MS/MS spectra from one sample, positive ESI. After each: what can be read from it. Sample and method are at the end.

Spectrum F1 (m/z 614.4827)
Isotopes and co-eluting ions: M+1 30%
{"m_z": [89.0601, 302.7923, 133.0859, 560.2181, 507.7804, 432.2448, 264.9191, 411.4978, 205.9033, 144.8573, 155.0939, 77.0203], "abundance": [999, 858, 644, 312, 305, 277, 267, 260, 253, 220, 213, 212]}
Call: Best ion formula, uncertain: C31H68NO10+. Much of the strong signal is not assigned to this ion. Observed at 10.5 min. Collision energy 30.

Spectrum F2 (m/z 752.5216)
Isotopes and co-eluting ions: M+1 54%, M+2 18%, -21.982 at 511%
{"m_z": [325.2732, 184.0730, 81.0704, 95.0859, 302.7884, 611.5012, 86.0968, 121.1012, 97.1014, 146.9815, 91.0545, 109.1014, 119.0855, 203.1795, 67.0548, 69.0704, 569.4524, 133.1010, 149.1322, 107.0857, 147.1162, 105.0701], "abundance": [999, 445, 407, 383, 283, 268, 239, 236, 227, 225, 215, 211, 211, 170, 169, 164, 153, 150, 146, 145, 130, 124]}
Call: Composition C42H75NO8P+; not identified further. Class: Glycerophospholipids. Estimated probability 1.00. Observed at 10.6 min. Collision energy 30.
Annotated peaks: m/z 67.0548 C5H7+; m/z 69.0704 C5H9+; m/z 81.0704 C6H9+; m/z 86.0968 C5H12N+; m/z 91.0545 C7H7+; m/z 95.0859 C7H11+; m/z 97.1014 C7H13+; m/z 105.0701 C8H9+; m/z 107.0857 C8H11+; m/z 109.1014 C8H13+; m/z 119.0855 C9H11+; m/z 121.1012 C9H13+; m/z 133.1010 C10H13+; m/z 147.1162 C11H15+; m/z 149.1322 C11H17+; m/z 184.0730 C5H15NO4P+; m/z 203.1795 C15H23+

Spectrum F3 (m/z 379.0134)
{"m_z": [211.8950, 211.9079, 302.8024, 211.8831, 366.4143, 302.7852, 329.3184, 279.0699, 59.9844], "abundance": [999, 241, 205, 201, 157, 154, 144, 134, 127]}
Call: Likely inorganic or metal-containing ion. Estimated probability 0.65. Observed at 10.5 min. Collision energy 30.

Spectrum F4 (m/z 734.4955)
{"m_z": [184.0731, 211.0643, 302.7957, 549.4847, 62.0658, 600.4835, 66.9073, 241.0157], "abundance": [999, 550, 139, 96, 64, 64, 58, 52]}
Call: Best ion formula, uncertain: C38H73NO10P+. Estimated probability 0.69. Observed at 10.4 min. Collision energy 30.
Annotated peaks: m/z 184.0731 C5H15NO4P+; m/z 600.4835 C34H66NO7+

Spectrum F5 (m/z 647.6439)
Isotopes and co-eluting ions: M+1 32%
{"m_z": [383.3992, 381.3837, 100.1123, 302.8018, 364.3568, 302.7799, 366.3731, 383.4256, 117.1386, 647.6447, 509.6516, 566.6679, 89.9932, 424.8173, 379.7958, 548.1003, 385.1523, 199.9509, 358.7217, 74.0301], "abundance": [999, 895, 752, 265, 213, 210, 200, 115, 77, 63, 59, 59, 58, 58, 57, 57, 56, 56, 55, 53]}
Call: C42H83N2O2+; most likely C42H82N2O2 as [M+H]+. No structure assigned. Class: Fatty Acyls. Estimated probability 0.92. Observed at 10.6 min. Collision energy 30.
Possible structures for C42H82N2O2 [M+H]+ (probability): CCCCCCCCC=CCCCCCCCC(=O)NCCCCC(C)NC(=O)CCCCCCCCCCCCCCCCC (0.20); CCCCCCCCC=CCCCCCCCC(=O)NCCCCCCNC(=O)CCCCCCCCCCCCCCCCC (in silico) (0.13); other (0.67)
Annotated peaks: m/z 100.1123 C6H14N+; m/z 117.1386 C6H17N2+; m/z 366.3731 C24H48NO+; m/z 381.3837 C24H49N2O+; m/z 383.4256 C26H55O+; m/z 647.6447 C42H83N2O2+ precursor

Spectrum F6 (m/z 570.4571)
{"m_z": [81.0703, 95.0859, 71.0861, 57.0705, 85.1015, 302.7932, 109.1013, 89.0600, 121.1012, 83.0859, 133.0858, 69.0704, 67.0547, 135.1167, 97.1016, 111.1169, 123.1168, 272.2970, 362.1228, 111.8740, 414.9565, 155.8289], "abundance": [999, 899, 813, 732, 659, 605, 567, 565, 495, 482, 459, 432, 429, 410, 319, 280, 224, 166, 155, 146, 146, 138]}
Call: Best ion formula, uncertain: C29H64NO9+. This spectrum alone may not be enough to confirm it. Estimated probability 0.82. The spectrum may be mixed. Observed at 10.5 min. Collision energy 30.
Possible structures for C29H60O9 [M+NH4]+ (probability): CCCCCCCCCCCCCOCCOCCOCCOCCOCCOCCOCCOCCO (0.15); other (0.85)
Annotated peaks: m/z 57.0705 C4H9+; m/z 67.0547 C5H7+; m/z 69.0704 C5H9+; m/z 71.0861 C5H11+; m/z 81.0703 C6H9+; m/z 83.0859 C6H11+; m/z 85.1015 C6H13+; m/z 89.0600 C4H9O2+; m/z 95.0859 C7H11+; m/z 97.1016 C7H13+; m/z 109.1013 C8H13+; m/z 111.1169 C8H15+; m/z 121.1012 C9H13+; m/z 123.1168 C9H15+; m/z 133.0858 C6H13O3+; m/z 135.1167 C10H15+

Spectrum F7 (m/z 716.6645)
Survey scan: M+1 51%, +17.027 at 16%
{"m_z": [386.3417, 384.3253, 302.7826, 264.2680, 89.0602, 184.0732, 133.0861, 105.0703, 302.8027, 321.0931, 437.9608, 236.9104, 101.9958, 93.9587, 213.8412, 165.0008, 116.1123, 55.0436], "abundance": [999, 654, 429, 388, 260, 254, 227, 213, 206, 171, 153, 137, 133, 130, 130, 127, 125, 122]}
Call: No formula scored well. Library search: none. Observed at 10.5 min. Collision energy 30.

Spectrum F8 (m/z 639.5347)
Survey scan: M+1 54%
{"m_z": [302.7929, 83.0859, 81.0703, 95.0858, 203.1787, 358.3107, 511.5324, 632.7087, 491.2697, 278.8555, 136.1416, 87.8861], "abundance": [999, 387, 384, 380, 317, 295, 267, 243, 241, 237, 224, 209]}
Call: No formula scored well. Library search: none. Observed at 10.6 min. Collision energy 30.

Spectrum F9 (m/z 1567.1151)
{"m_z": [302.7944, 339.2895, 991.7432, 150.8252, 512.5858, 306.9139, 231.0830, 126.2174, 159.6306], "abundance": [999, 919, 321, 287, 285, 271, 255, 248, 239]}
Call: Best ion formula, uncertain: C84H162NO20P2+. This ion alone may not settle the call. Much of the strong signal is not assigned to this ion. Observed at 10.6 min. Collision energy 30.

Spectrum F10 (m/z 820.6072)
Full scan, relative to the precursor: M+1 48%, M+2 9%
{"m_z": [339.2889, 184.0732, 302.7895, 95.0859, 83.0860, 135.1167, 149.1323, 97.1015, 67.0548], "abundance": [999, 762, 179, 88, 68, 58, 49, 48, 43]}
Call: No formula scored well. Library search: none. Observed at 10.6 min. Collision energy 30.

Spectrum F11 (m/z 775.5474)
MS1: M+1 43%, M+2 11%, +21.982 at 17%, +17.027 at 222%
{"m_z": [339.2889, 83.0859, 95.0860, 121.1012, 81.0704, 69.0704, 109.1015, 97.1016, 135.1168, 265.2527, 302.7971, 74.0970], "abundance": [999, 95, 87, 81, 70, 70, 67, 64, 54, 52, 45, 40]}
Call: Best ion formula, uncertain: C42H80O10P+. Observed at 10.5 min. Collision energy 30.

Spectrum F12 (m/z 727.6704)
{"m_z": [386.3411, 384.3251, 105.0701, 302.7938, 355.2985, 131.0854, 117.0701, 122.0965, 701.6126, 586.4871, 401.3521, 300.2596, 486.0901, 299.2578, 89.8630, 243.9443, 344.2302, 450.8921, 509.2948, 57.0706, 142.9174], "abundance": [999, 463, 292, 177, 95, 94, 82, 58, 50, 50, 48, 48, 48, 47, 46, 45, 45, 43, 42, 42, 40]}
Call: No formula scored well. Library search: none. The spectrum may be mixed. Observed at 10.5 min. Collision energy 30.

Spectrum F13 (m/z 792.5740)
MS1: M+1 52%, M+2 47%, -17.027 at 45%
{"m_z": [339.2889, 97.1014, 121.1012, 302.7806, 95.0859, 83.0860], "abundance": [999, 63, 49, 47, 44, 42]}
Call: Composition C42H83NO10P+; not identified further. Observed at 10.6 min. Collision energy 30.

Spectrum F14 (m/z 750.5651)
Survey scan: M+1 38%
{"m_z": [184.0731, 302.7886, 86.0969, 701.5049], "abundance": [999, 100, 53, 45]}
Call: Formula candidates: C47H76NO6+, score 0.25. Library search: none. Observed at 10.6 min. Collision energy 30.

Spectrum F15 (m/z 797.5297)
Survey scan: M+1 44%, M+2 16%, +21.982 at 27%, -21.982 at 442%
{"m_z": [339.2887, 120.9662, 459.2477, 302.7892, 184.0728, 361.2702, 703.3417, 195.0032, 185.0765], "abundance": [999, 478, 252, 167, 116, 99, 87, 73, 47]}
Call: Best ion formula, uncertain: C42H79NaO10P+. Observed at 10.5 min. Collision energy 30.
Annotated peaks: m/z 184.0728 C9H12O4+•; m/z 195.0032 C3H9NaO6P+; m/z 339.2887 C19H40NaO3+

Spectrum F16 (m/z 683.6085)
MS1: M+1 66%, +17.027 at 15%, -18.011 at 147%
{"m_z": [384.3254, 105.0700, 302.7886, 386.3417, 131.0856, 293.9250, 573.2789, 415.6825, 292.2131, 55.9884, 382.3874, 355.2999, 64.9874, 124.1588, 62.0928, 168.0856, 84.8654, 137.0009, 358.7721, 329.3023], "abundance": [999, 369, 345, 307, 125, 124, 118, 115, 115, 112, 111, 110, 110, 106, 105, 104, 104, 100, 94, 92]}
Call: No formula scored well. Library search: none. Observed at 10.5 min. Collision energy 30.

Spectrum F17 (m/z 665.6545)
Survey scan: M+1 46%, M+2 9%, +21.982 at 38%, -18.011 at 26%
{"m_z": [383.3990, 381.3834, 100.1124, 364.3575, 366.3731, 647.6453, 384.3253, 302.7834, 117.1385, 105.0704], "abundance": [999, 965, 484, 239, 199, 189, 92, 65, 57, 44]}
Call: C42H85N2O3+; most likely C42H84N2O3 as [M+H]+. No structure assigned. Observed at 10.5 min. Collision energy 30.

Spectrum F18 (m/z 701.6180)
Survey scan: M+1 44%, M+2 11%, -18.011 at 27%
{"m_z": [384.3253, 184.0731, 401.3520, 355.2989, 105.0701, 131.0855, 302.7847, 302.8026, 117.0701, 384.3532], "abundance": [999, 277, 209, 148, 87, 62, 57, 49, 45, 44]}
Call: Best ion formula, uncertain: C44H81N2O4+. Estimated probability 0.67. Observed at 10.5 min. Collision energy 30.
Possible structures for C44H80N2O4 [M+H]+ (probability): CCCCCCC(O)CCCCCCCCCCC(=O)NCc1cccc(CNC(=O)CCCCCCCCCCC(O)CCCCCC)c1 (0.49); other (0.51)
Annotated peaks: m/z 105.0701 C8H9+; m/z 117.0701 C9H9+; m/z 131.0855 C10H11+; m/z 184.0731 C9H12O4+•

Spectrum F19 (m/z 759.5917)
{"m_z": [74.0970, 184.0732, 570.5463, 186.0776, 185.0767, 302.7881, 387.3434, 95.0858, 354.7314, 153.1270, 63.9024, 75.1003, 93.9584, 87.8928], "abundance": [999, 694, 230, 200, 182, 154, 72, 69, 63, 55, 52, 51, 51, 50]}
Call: No formula scored well. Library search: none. The spectrum may be mixed. Observed at 10.5 min. Collision energy 30.

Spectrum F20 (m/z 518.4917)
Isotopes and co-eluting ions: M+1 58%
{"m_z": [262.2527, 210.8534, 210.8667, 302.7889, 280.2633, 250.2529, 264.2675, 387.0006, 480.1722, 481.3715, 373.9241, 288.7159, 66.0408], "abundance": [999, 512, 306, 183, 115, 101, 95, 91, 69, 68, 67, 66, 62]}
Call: Likely the lipid Cer 34:2;O2 (C34H65NO3, [M+H-H2O]+). Estimated probability 0.76. Observed at 10.6 min. Collision energy 30.
Annotated peaks: m/z 250.2529 C17H32N+; m/z 262.2527 C18H32N+; m/z 280.2633 C18H34NO+

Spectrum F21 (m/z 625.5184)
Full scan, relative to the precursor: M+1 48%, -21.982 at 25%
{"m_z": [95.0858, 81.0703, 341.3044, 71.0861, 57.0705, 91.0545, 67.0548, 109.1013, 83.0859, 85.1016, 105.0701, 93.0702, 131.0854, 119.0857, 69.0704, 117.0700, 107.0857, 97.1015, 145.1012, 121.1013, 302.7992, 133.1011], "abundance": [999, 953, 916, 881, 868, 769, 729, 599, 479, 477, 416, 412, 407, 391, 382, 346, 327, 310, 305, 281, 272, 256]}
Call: Best ion formula, uncertain: C41H69O4+. Estimated probability 0.75. Observed at 10.5 min. Collision energy 30.
Annotated peaks: m/z 57.0705 C4H9+; m/z 67.0548 C5H7+; m/z 69.0704 C5H9+; m/z 71.0861 C5H11+; m/z 81.0703 C6H9+; m/z 83.0859 C6H11+; m/z 85.1016 C6H13+; m/z 91.0545 C7H7+; m/z 93.0702 C7H9+; m/z 95.0858 C7H11+; m/z 97.1015 C7H13+; m/z 105.0701 C8H9+; m/z 107.0857 C8H11+; m/z 109.1013 C8H13+; m/z 117.0700 C9H9+; m/z 119.0857 C9H11+; m/z 121.1013 C9H13+; m/z 131.0854 C10H11+; m/z 133.1011 C10H13+; m/z 145.1012 C11H13+

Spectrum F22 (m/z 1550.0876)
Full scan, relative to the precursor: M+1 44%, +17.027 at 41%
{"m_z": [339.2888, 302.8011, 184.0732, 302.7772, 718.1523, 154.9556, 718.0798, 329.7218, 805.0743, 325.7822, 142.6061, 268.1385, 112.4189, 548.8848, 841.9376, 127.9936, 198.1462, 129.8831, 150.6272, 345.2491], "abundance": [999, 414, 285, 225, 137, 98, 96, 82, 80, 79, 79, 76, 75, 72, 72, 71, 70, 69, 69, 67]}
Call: Best ion formula, uncertain: C84H159O20P2+. This ion alone may not settle the call. Observed at 10.6 min. Collision energy 30.

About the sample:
Instrument: Thermo Q Exactive HF-X Orbitrap
Method: data-dependent MS2, positive mode
Run type: pooled QC
Sample: chromatography: Reversed phase; Thermo Accucore C30 (150 x 2.1mm,2.6um); material: Hep3B Cells
Study: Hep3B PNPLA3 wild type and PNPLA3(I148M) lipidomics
